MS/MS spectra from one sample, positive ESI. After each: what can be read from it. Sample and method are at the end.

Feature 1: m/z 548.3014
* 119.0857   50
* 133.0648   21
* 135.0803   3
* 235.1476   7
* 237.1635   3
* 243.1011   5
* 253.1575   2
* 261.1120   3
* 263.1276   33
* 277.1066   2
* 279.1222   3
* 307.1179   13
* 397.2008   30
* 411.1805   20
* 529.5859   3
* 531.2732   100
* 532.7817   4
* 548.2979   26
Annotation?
Likely formula C33H38O6 ([M+NH4]+, ion C33H42NO6+). Confidence 0.89. It comes off at 2.1 min.
Peaks:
- 548.2979: C33H42NO6+ precursor
- 531.2732: C33H39O6+ loss of NH3
- 411.1805: C24H27O6+
- 397.2008: C24H29O5+
- 307.1179: C16H19O6+
- 263.1276: C15H19O4+
- 243.1011: C15H15O3+
- 235.1476: C18H19+
- 133.0648: C9H9O+
- 119.0857: C9H11+

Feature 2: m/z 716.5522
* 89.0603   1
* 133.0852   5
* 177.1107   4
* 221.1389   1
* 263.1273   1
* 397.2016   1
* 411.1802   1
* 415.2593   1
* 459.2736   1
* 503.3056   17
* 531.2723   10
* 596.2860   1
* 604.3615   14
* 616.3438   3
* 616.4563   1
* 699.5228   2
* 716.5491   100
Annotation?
Likely formula C36H74O12 ([M+NH4]+, ion C36H78NO12+). It comes off at 2.1 min.

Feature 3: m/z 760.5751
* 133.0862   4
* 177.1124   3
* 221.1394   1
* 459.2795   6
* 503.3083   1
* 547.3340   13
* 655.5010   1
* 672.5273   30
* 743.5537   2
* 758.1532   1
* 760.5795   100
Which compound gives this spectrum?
Ion formula probably C38H82NO13+. This scan alone may not settle the call. It comes off at 2.2 min.

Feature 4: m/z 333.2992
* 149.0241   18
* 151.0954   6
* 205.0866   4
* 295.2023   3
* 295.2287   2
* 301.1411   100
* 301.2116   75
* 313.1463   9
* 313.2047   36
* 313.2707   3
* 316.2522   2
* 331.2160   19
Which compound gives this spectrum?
Ion formula probably C19H41O4+. This scan alone may not settle the call. Much of the strong signal is not assigned to this ion. It comes off at 2.2 min.

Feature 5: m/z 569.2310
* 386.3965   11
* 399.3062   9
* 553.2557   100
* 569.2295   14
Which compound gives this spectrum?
Ion formula probably C33H38KO6+. Another ion of the same compound would help confirm this. Much of the strong signal is not assigned to this ion. It comes off at 2.3 min.

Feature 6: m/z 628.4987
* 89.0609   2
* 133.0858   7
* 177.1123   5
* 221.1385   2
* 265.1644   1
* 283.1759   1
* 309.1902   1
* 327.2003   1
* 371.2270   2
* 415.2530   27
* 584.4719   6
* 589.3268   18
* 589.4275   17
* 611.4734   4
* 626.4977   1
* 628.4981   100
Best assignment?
Tentatively CCCCCCCCCCCCCCOCCOCCOCCOCCOCCOCCOCCOCCOCCO or a related isomer (C32H66O10, [M+NH4]+). Likely class: Organooxygen compounds. Confidence 0.51. It comes off at 2.3 min.
Candidates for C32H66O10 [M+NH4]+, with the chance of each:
- CCCCCCCCCCCCCCOCCOCCOCCOCCOCCOCCOCCOCCOCCO 0.36
- CCCCCCCCCCCCC(C)OCCOCCOCCOCCOCCOCCOCCOCCOCCO (in silico) 0.04
- other 0.60
Peaks:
- 628.4981: C32H70NO10+ precursor
- 611.4734: C32H67O10+ loss of NH3
- 415.2530: C18H39O10+
- 371.2270: C16H35O9+
- 221.1385: C10H21O5+
- 177.1123: C8H17O4+
- 133.0858: C6H13O3+
- 89.0609: C4H9O2+

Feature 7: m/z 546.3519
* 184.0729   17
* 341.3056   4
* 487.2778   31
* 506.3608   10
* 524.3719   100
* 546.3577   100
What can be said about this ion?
Ion formula C26H54NNaO7P+; adduct and structure open. It comes off at 2.3 min.

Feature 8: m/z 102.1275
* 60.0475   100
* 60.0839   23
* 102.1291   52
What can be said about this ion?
Ion formula probably C6H16N+. Much of the strong signal is not assigned to this ion. It comes off at 2.4 min.

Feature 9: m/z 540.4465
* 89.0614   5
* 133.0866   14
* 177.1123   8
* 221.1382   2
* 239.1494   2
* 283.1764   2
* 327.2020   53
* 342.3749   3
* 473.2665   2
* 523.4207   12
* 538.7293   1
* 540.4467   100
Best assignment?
Likely formula C28H58O8 ([M+NH4]+, ion C28H62NO8+). Confidence 0.87. It comes off at 2.4 min.
Candidates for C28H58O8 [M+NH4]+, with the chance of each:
- CCCCCCCCCCCCCCOCCOCCOCCOCCOCCOCCOCCO 0.26
- CCCCCCCCCCCCC(C)OCCOCCOCCOCCOCCOCCOCCO (in silico) 0.06
- other 0.68
Peaks:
- 540.4467: C28H62NO8+ precursor
- 523.4207: C28H59O8+ loss of NH3
- 342.3749: C22H48NO+
- 327.2020: C14H31O8+
- 283.1764: C12H27O7+

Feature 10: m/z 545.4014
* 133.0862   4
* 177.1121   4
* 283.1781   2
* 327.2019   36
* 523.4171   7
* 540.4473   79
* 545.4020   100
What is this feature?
Ion formula probably C28H58NaO8+. Another ion of the same compound would help confirm this. It comes off at 2.4 min.

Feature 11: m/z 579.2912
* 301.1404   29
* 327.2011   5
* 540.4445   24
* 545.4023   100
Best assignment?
Ion formula probably C32H44NaO8+. Much of the strong signal is not assigned to this ion. It comes off at 2.4 min.

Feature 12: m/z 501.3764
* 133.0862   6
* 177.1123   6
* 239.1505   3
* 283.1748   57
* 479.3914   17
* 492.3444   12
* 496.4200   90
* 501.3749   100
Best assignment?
Ion formula probably C26H54NaO7+. It comes off at 2.4 min.

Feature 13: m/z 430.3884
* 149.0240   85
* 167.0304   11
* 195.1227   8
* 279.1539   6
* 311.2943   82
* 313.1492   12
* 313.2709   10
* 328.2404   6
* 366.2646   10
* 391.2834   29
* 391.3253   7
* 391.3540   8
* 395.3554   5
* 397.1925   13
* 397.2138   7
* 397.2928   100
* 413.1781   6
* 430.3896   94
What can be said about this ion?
Ion formula probably C25H52NO4+. This scan alone may not settle the call. It comes off at 2.5 min.

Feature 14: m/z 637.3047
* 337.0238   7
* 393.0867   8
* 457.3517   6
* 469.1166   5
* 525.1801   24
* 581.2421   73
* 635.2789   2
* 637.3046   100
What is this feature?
Ion formula probably C33H51O8P2+. Another ion of the same compound would help confirm this. Confidence 0.76. It comes off at 2.5 min.
Peaks:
- 637.3046: C33H51O8P2+ precursor
- 581.2421: C29H43O8P2+ loss of C4H8
- 525.1801: C25H35O8P2+
- 469.1166: C21H27O8P2+
- 393.0867: C15H23O8P2+
- 337.0238: C11H15O8P2+

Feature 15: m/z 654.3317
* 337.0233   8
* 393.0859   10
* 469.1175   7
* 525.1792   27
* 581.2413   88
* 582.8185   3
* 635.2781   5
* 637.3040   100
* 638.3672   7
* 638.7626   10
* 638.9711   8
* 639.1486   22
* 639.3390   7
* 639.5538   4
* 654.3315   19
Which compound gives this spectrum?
[M+NH4]+ of C33H50O8P2; best candidate, uncertain: CC(C)(C)c1ccc(OP2(=O)OCC3(CO2)COP(=O)(Oc2ccc(C(C)(C)C)cc2C(C)(C)C)OC3)c(C(C)(C)C)c1. Confidence 0.62. It comes off at 2.5 min.
Candidates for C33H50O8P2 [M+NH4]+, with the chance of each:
- CC(C)(C)c1ccc(OP2(=O)OCC3(CO2)COP(=O)(Oc2ccc(C(C)(C)C)cc2C(C)(C)C)OC3)c(C(C)(C)C)c1 0.62
- other 0.38
Peaks:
- 654.3315: C33H54NO8P2+ precursor
- 637.3040: C33H51O8P2+ loss of NH3
- 581.2413: C29H43O8P2+ loss of C4H11N
- 525.1792: C25H35O8P2+
- 469.1175: C21H27O8P2+
- 393.0859: C15H23O8P2+
- 337.0233: C11H15O8P2+

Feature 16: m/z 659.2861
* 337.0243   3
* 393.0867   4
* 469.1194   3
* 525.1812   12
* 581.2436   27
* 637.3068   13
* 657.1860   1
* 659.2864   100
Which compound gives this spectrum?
Ion formula probably C33H50NaO8P2+. Confidence 0.66. It comes off at 2.5 min.
Candidates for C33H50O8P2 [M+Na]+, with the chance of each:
- CC(C)(C)c1ccc(OP2(=O)OCC3(CO2)COP(=O)(Oc2ccc(C(C)(C)C)cc2C(C)(C)C)OC3)c(C(C)(C)C)c1 0.48
- other 0.52
Peaks:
- 659.2864: C33H50NaO8P2+ precursor
- 469.1194: C21H27O8P2+

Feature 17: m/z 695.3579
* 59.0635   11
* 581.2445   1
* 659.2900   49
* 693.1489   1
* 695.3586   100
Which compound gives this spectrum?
Ion formula probably C35H57N2O8P2+. Another ion of the same compound would help confirm this. It comes off at 2.5 min.

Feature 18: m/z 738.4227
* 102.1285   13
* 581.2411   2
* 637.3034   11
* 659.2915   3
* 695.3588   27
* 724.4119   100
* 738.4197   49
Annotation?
Tentative formulas, best first: C42H60NO10+ 0.11. Fragments with one fitting formula: 102.1285 C6H16N+. It comes off at 2.5 min.

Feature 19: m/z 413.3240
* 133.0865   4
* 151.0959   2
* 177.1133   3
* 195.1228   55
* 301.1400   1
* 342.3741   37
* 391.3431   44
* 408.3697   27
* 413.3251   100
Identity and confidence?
Ion formula C22H46NaO5+; adduct and structure open. Another ion of the same compound would help confirm this. It comes off at 2.5 min.

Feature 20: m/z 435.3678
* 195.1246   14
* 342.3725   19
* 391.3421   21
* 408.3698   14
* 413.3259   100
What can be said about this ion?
Ion formula probably C24H51O6+. Another ion of the same compound would help confirm this. Much of the strong signal is not assigned to this ion. It comes off at 2.5 min.

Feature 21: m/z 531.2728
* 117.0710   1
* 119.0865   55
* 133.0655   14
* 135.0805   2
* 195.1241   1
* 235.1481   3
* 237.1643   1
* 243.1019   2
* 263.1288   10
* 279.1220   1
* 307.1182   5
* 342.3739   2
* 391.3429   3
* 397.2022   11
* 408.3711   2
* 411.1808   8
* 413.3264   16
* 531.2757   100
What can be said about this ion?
Tentative formulas, best first: C33H39O6+ 0.14. Fragments with one fitting formula: 119.0865 C9H11+. It comes off at 2.5 min.

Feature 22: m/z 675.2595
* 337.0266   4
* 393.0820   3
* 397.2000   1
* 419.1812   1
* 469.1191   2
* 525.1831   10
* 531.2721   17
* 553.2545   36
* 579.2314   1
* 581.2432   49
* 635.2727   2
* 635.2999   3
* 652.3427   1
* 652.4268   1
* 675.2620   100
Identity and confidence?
Ion formula probably C33H50KO8P2+. Another ion of the same compound would help confirm this. Confidence 0.51. It comes off at 2.6 min.

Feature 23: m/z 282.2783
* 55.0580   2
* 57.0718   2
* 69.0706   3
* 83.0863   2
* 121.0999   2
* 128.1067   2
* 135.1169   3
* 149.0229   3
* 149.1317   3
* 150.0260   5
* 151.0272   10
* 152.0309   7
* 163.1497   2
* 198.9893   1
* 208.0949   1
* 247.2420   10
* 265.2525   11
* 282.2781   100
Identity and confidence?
Ion formula probably C18H36NO+. It comes off at 2.7 min.

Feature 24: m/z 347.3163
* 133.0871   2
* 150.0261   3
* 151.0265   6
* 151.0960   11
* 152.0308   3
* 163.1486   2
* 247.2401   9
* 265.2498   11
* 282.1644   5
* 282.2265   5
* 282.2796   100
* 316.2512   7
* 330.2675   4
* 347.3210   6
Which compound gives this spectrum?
Ion formula probably C20H43O4+. This scan alone may not settle the call. Much of the strong signal is not assigned to this ion. It comes off at 2.7 min.

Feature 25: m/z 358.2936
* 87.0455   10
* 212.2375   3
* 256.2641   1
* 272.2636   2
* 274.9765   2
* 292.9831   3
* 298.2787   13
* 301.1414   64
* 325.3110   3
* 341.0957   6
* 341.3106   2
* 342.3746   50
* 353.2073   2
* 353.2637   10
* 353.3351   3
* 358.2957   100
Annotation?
Ion formula probably C20H40NO4+. The call may need more than this one scan. Much of the strong signal is not assigned to this ion. It comes off at 2.8 min.

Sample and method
Sample: run type: pooled QC
Study: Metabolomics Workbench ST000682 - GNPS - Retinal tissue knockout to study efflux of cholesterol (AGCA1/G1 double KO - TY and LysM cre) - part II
